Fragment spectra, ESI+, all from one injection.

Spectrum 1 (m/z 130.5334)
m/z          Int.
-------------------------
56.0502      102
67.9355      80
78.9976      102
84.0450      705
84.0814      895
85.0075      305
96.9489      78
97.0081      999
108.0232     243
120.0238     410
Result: No confident formula. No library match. Observed at 10.4 min.

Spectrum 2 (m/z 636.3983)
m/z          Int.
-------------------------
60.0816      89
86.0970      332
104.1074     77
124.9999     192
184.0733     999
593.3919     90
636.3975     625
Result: Low-mass fragments fit 104.1074 C5H14NO+, 86.0970 C5H12N+. No confident formula. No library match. Observed at 10.4 min.

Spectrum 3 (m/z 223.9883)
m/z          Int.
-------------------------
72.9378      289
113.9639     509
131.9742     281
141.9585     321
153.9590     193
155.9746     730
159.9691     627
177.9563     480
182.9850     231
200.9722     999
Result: Reads as inorganic or metal-containing ion. Estimated probability 0.80. Observed at 10.4 min.

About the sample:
Organism or sample type: Homo sapiens
Study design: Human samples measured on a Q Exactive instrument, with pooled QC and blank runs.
Method: Q Exactive
Study: data grenoble-08-06-2020-blabla
MassIVE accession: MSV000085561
